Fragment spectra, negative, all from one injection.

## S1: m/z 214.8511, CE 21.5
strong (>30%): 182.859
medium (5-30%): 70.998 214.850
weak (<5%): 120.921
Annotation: Likely inorganic or metal-containing ion. The spectrum may be mixed. It comes off at 1900 s.

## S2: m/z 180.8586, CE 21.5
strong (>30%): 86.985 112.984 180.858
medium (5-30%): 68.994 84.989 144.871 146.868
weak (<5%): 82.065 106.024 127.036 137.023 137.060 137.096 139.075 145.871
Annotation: Likely inorganic or metal-containing ion. The spectrum may be mixed. It comes off at 1900 s.

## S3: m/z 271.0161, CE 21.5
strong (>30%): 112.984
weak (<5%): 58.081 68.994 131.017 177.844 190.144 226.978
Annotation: Likely inorganic or metal-containing ion. This scan alone may not settle the call. It comes off at 1903 s.

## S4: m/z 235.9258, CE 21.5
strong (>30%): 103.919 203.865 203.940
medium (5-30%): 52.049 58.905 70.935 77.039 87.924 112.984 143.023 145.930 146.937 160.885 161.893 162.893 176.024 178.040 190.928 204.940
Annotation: Likely inorganic or metal-containing ion. It comes off at 1901 s.

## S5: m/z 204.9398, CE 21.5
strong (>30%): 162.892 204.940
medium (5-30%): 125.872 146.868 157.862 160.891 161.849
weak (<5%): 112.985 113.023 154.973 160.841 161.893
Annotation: Likely inorganic or metal-containing ion. It comes off at 1902 s.

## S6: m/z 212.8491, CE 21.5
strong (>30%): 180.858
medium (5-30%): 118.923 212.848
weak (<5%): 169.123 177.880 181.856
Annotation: Likely inorganic or metal-containing ion. It comes off at 1899 s.

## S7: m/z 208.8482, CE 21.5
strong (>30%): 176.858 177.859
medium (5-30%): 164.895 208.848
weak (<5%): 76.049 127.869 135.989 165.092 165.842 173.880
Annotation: Likely inorganic or metal-containing ion. It comes off at 1907 s.

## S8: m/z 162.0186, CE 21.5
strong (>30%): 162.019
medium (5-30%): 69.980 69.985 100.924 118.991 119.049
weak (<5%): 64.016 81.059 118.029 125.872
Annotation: Likely inorganic or metal-containing ion. This scan alone may not settle the call. It comes off at 1899 s.

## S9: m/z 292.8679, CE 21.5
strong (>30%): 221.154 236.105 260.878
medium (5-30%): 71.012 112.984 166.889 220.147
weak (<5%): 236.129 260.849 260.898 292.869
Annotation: Likely inorganic or metal-containing ion. This scan alone may not settle the call. The spectrum may be mixed. It comes off at 1906 s.

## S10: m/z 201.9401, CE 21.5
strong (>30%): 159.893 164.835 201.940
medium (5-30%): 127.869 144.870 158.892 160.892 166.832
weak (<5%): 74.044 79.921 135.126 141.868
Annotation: Likely inorganic or metal-containing ion. The spectrum may be mixed. It comes off at 1900 s.

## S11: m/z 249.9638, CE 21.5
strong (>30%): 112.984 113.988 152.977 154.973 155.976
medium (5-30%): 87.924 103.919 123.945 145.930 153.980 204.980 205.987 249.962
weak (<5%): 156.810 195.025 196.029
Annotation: Likely inorganic or metal-containing ion. The spectrum may be mixed. It comes off at 1905 s.

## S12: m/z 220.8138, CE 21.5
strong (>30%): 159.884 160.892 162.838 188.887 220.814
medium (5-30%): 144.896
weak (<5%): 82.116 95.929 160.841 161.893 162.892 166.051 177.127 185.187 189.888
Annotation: Likely inorganic or metal-containing ion. The spectrum may be mixed. It comes off at 1898 s.

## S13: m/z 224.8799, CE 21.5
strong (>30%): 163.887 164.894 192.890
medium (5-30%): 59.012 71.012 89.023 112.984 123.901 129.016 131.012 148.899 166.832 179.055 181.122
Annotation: Likely inorganic or metal-containing ion. It comes off at 1903 s.

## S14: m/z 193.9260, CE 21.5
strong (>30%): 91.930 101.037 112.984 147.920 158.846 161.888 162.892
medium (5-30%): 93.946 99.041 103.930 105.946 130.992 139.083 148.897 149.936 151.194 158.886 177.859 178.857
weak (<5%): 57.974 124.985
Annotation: Likely inorganic or metal-containing ion. The spectrum may be mixed. It comes off at 1904 s.

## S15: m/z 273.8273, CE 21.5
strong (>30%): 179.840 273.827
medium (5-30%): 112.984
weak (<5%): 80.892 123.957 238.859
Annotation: Likely inorganic or metal-containing ion. This scan alone may not settle the call. It comes off at 1904 s.

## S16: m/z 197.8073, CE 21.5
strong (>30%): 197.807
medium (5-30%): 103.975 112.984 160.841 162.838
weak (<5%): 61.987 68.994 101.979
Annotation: Likely inorganic or metal-containing ion. It comes off at 1903 s.

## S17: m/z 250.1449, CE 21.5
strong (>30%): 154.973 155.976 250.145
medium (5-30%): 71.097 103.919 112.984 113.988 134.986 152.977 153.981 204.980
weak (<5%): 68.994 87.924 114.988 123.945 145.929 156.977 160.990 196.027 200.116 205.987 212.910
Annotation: Likely inorganic or metal-containing ion. The spectrum may be mixed. It comes off at 1905 s.

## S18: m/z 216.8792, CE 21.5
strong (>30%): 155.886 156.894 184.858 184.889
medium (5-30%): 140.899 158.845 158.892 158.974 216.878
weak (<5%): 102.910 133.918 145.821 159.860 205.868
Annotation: Likely inorganic or metal-containing ion. It comes off at 1898 s.

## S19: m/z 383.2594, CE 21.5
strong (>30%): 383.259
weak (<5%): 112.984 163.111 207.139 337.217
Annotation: Ion C25H35O3-, likely [M-H]- of C25H36O3; structure open. It comes off at 1898 s.

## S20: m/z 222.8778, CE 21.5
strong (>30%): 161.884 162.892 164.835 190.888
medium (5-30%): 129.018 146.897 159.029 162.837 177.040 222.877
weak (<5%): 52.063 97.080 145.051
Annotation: Likely inorganic or metal-containing ion. It comes off at 1905 s.

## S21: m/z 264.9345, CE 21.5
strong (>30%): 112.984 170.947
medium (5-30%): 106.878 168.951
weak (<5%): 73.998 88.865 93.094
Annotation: Likely inorganic or metal-containing ion. It comes off at 1899 s.

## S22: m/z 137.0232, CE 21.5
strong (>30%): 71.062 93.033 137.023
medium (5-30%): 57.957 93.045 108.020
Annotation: Neutral losses: CO2 to 93.033. It comes off at 1898 s.

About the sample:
Source: Solanum lycopersicum
Mass spectrometer: Thermo Q Exactive Plus Orbitrap
Treatment: hypoxia (48 h waterlogging)
Material: roots
Extract: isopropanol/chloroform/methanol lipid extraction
Method: C30 reversed phase, negative mode
Strain: Moneymaker
Project: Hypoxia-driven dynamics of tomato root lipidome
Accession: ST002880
